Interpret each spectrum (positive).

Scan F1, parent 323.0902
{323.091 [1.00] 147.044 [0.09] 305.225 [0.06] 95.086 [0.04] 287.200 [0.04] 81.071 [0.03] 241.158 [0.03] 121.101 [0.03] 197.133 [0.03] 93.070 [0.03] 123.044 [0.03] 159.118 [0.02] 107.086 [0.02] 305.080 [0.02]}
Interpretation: Best ion formula, uncertain: C19H15O5+. A better scan would help confirm this. Elutes at 4.1 min.

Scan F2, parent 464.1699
{123.044 [1.00](C7H7O2+) 464.171 [0.85](C26H26NO7+ (precursor)) 107.050 [0.77](C7H7O+) 176.071 [0.20](C10H10NO2+) 446.161 [0.19](C26H24NO6+) 194.082 [0.14](C10H12NO3+) 324.124 [0.14](C19H18NO4+) 298.107 [0.12] 342.134 [0.12](C19H20NO5+) 282.113 [0.12](C17H16NO3+) 133.065 [0.11](C9H9O+) 300.124 [0.09](C17H18NO4+) 316.118 [0.09](C17H18NO5+) 124.076 [0.07](C7H10NO+)}
Interpretation: Likely formula C26H25NO7 ([M+H]+, ion C26H26NO7+). Elutes at 3.9 min.

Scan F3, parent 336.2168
{85.029 [1.00](C4H5O2+) 247.100 [0.75] 336.217 [0.35](C19H30NO4+ (precursor)) 147.117 [0.20](C11H15+) 158.154 [0.20](C9H20NO+) 60.082 [0.14](C3H10N+) 277.143 [0.14](C16H21O4+) 124.076 [0.10](C7H10NO+) 175.112 [0.10](C12H15O+) 119.086 [0.09](C9H11+) 123.044 [0.08](C7H7O2+) 133.102 [0.07](C10H13+) 91.055 [0.06](C7H7+) 133.065 [0.06](C9H9O+)}
Interpretation: A weak lead: CAR 12:4, C19H29NO4, [M+H]+. Elutes at 3.5 min.

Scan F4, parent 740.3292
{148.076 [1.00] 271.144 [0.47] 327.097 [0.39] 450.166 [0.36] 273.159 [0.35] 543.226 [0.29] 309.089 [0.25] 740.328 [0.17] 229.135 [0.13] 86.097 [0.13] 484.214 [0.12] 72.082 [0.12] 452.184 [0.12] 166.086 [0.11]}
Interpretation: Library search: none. Formula: undetermined. Small ions: 86.097 C5H12N+. Elutes at 3.8 min.

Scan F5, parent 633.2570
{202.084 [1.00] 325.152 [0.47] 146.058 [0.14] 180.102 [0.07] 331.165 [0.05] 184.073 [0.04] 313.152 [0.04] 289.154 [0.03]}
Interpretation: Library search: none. Formula candidates: C36H38N2NaO7+, score 0.21. Elutes at 4.1 min.

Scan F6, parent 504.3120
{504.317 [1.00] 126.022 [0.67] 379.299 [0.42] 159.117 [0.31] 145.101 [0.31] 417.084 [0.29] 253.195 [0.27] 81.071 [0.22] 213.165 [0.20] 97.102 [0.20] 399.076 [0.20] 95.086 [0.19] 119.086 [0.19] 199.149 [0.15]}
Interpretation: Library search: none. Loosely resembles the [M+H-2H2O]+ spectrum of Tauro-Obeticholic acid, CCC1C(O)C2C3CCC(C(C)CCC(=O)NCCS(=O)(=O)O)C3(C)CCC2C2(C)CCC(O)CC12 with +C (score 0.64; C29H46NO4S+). Formula: undetermined. Small ions: 159.117 C12H15+, 145.101 C11H13+, 119.086 C9H11+, 97.102 C7H13+, 95.086 C7H11+, 81.071 C6H9+. Elutes at 4.1 min.

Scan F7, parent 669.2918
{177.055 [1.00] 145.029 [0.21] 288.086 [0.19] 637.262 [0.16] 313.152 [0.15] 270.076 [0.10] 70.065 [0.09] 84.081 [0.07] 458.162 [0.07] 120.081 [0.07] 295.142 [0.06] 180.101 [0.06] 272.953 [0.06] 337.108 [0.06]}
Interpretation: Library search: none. Formula: undetermined. Small ions: 120.081 C8H10N+, 84.081 C5H10N+, 70.065 C4H8N+. Elutes at 3.8 min.

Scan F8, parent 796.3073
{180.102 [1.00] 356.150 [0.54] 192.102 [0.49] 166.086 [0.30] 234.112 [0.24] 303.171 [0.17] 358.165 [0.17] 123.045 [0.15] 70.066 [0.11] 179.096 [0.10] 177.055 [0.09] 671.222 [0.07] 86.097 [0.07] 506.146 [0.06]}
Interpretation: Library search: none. Formula: undetermined. Small ions: 86.097 C5H12N+. Elutes at 3.7 min.

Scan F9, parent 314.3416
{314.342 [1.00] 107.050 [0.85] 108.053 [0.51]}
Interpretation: Best ion formula, uncertain: C20H44NO+. Elutes at 4.3 min.

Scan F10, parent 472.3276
{472.327 [1.00](C25H46NO7+ (precursor)) 85.029 [0.78](C4H5O2+) 347.151 [0.29] 60.082 [0.24](C3H10N+) 124.076 [0.21](C7H10NO+) 347.107 [0.18] 275.201 [0.17] 346.148 [0.14] 180.102 [0.14](C10H14NO2+) 86.097 [0.13](C5H12N+) 67.055 [0.12](C5H7+) 144.102 [0.11](C7H14NO2+) 159.117 [0.10](C12H15+) 81.071 [0.10](C6H9+)}
Interpretation: A weak lead: CAR 18:2;O3, C25H45NO7, [M+H]+. Elutes at 3.6 min.

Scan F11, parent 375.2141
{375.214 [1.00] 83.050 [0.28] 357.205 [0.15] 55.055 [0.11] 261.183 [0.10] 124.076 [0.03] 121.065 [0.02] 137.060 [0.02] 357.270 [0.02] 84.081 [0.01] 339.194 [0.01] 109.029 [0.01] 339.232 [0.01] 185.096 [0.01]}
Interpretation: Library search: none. Formula: undetermined. Precursor loses H2O to 357.205. Small ions: 124.076 C7H10NO+, 121.065 C8H9O+, 84.081 C5H10N+, 83.050 C5H7O+. Elutes at 3.6 min.

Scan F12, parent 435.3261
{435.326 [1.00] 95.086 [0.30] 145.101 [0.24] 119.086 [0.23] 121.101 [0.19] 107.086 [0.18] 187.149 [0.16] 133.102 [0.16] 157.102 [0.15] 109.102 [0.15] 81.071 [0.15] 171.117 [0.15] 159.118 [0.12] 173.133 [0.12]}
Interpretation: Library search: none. Formula: undetermined. Small ions: 173.133 C13H17+, 171.117 C13H15+, 159.118 C12H15+, 157.102 C12H13+, 145.101 C11H13+, 133.102 C10H13+, 121.101 C9H13+, 119.086 C9H11+, 109.102 C8H13+, 107.086 C8H11+, 95.086 C7H11+. Elutes at 3.9 min.

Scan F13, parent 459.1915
{309.123 [1.00](C18H17N2O3+) 459.191 [0.61](C27H27N2O5+ (precursor)) 281.128 [0.13](C17H17N2O2+) 431.196 [0.04] 399.169 [0.03] 124.076 [0.03]}
Interpretation: Best ion formula, uncertain: C27H27N2O5+. Elutes at 3.8 min.

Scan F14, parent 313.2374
{277.216 [1.00](C18H29O2+) 121.101 [0.90](C9H13+) 135.117 [0.65](C10H15+) 95.086 [0.61](C7H11+) 81.070 [0.52](C6H9+) 93.070 [0.50](C7H9+) 67.055 [0.47](C5H7+) 107.086 [0.47](C8H11+) 109.102 [0.44](C8H13+) 295.227 [0.38](C18H31O3+) 107.050 [0.36](C7H7O+) 259.206 [0.35](C18H27O+) 79.055 [0.31](C6H7+) 149.132 [0.28](C11H17+)}
Interpretation: A weak lead: FA 18:1;O3, C18H34O5, [M+H-H2O]+. Elutes at 3.7 min.

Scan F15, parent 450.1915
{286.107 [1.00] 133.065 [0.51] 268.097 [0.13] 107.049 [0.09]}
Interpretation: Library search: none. Formula candidates: C26H28NO6+, score 0.90; C18H32N3O8S+, score 0.09. If right, neutral C26H27NO6, [M+H]+. Under C26H28NO6+: main product ions: 286.107 C16H16NO4+, 268.097 C16H14NO3+, 133.065 C9H9O+, 107.049 C7H7O+. Elutes at 3.5 min.

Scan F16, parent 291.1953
{291.195 [1.00](C18H27O3+ (precursor)) 166.086 [0.51] 273.185 [0.27](C18H25O2+) 81.071 [0.09](C6H9+) 255.174 [0.06](C18H23O+) 119.086 [0.05](C9H11+) 123.081 [0.05](C8H11O+) 121.101 [0.05](C9H13+) 145.101 [0.05](C11H13+) 133.101 [0.05](C10H13+) 67.055 [0.05](C5H7+) 161.096 [0.05](C11H13O+) 131.086 [0.05](C10H11+) 147.080 [0.05](C10H11O+)}
Interpretation: Ion formula C18H27O3+; adduct and structure open. Elutes at 3.6 min.

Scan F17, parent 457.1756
{307.108 [1.00](C18H15N2O3+) 457.176 [0.95](C27H25N2O5+ (precursor)) 279.114 [0.17](C17H15N2O2+) 85.029 [0.07](C4H5O2+) 415.165 [0.06](C25H23N2O4+) 180.102 [0.06](C10H14NO2+) 124.076 [0.05](C7H10NO+) 397.155 [0.05](C25H21N2O3+) 429.180 [0.04] 137.060 [0.04] 95.086 [0.03] 81.070 [0.03] 251.118 [0.03]}
Interpretation: Best ion formula, uncertain: C27H25N2O5+. Elutes at 3.8 min.

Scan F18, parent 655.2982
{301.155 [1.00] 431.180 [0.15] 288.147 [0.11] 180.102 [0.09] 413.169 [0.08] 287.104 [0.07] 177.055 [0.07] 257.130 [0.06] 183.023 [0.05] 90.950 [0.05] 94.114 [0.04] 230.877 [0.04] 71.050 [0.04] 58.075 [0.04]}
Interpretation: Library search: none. Formula candidates: C36H44N2NaO8+, score 0.09. Elutes at 4.1 min.

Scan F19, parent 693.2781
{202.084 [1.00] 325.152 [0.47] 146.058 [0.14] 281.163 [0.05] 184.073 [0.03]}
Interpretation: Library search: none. Formula candidates: C38H42N2NaO9+, score 0.25. Elutes at 4.1 min.

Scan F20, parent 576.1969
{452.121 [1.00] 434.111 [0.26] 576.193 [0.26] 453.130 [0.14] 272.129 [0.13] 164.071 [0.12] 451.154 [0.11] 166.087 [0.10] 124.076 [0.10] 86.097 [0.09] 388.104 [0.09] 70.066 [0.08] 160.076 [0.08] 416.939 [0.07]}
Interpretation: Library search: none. Formula candidates: C26H36NNaO10P+, score 0.16. Small ions: 124.076 C7H10NO+, 86.097 C5H12N+, 70.066 C4H8N+. Elutes at 3.7 min.

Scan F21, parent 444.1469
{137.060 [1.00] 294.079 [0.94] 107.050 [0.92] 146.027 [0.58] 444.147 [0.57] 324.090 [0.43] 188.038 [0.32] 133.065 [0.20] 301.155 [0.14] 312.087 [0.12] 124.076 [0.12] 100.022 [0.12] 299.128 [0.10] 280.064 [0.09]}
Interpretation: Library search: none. Formula: undetermined. Small ions: 124.076 C7H10NO+, 107.050 C7H7O+. Elutes at 3.8 min.

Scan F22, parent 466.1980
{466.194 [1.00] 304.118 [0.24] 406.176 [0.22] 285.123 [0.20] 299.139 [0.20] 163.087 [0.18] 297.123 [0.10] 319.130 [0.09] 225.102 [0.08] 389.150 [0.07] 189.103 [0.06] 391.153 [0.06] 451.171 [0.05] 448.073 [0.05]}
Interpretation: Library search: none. Formula candidates: C25H28N3O6+, score 0.69. If right, neutral C25H27N3O6, [M+H]+. Under C25H28N3O6+: fragments: 406.176 C23H24N3O4+, 389.150 C23H21N2O4+, 319.130 C16H19N2O5+, 304.118 C16H18NO5+, 299.139 C17H19N2O3+, 297.123 C17H17N2O3+, 285.123 C16H17N2O3+, 225.102 C14H13N2O+, 189.103 C11H13N2O+, 163.087 C9H11N2O+. Elutes at 3.8 min.

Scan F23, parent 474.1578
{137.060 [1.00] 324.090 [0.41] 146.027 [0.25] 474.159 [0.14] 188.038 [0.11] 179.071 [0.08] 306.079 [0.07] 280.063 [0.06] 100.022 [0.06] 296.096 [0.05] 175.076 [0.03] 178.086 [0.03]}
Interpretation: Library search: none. Formula candidates: C24H28NO7S+, score 0.80. Under C24H28NO7S+: fragment formulas: 324.090 C15H18NO5S+, 306.079 C15H16NO4S+, 296.096 C14H18NO4S+, 280.063 C13H14NO4S+, 188.038 C7H10NO3S+, 179.071 C10H11O3+, 146.027 C5H8NO2S+, 137.060 C8H9O2+, 100.022 C4H6NS+. Elutes at 3.8 min.

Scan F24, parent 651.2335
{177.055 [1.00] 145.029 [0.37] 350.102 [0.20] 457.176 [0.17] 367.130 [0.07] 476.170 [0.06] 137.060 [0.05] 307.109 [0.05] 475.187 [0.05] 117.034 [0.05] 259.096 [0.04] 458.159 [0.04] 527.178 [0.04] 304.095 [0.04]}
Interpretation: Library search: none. Formula candidates: C37H35N2O9+, score 0.12. Small ions: 137.060 C8H9O2+. Elutes at 3.7 min.

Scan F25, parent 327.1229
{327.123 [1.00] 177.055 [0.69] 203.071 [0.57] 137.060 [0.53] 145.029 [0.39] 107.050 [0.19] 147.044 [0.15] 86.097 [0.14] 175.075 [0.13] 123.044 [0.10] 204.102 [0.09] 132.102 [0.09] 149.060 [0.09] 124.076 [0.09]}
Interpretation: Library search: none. Formula: undetermined. Small ions: 132.102 C6H14NO2+, 124.076 C7H10NO+, 123.044 C7H7O2+, 107.050 C7H7O+, 86.097 C5H12N+. Possible markers: 86.097 (leucine or isoleucine immonium). Elutes at 4.0 min.

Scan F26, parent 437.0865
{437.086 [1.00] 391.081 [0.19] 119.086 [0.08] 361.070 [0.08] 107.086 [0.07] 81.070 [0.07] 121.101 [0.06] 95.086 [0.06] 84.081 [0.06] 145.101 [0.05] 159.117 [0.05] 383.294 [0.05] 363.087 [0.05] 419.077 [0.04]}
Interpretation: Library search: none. Formula candidates: C15H21N2O11S+, score 0.37. Precursor loses H2O to 419.077, C2H2O3 to 363.087. Small ions: 159.117 C12H15+, 145.101 C11H13+, 121.101 C9H13+, 119.086 C9H11+, 107.086 C8H11+, 95.086 C7H11+, 84.081 C5H10N+, 81.070 C6H9+. Possible markers: 84.081 (lysine or pipecolate immonium). Elutes at 4.0 min.

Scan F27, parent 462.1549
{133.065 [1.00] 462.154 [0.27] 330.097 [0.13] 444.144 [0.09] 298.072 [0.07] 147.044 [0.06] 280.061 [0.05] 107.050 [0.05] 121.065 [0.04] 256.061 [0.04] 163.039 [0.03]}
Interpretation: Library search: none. Formula candidates: C26H24NO7+, score 0.83; C18H28N3O9S+, score 0.14. Under C26H24NO7+: assigned ions: 444.144 C26H22NO6+, 330.097 C17H16NO6+, 298.072 C16H12NO5+, 280.061 C16H10NO4+, 147.044 C9H7O2+, 133.065 C9H9O+, 121.065 C8H9O+, 107.050 C7H7O+. Elutes at 3.9 min.

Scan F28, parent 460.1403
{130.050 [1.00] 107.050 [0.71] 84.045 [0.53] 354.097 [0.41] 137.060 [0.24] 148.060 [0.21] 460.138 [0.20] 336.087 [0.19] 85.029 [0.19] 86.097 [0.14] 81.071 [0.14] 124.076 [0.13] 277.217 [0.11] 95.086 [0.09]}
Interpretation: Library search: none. Formula candidates: C26H22NO7+, score 0.64. If right, neutral C26H21NO7, [M+H]+. Under C26H22NO7+: peaks explained: 354.097 C19H16NO6+, 336.087 C19H14NO5+, 148.060 C5H10NO4+, 137.060 C8H9O2+, 130.050 C5H8NO3+, 124.076 C7H10NO+, 107.050 C7H7O+, 95.086 C7H11+, 85.029 C4H5O2+, 84.045 C4H6NO+, 81.071 C6H9+. Elutes at 3.6 min.

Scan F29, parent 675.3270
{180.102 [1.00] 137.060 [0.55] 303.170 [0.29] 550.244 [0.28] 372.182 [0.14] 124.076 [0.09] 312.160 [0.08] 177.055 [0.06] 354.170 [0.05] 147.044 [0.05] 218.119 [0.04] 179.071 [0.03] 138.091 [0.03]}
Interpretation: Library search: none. Formula candidates: C38H47N2O9+, score 0.16. Small ions: 124.076 C7H10NO+. Elutes at 4.2 min.

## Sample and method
Organism or sample type: Homo sapiens
Mass spectrometer: Q Exactive
Sample: clinical group: rheumatoid arthritis; extract: methanol-water (1:1); material: feces; treatment: anti-inflammatory diet; method: C18 reverse phase, ESI positive, Q Exactive; time: visit T2
Dataset: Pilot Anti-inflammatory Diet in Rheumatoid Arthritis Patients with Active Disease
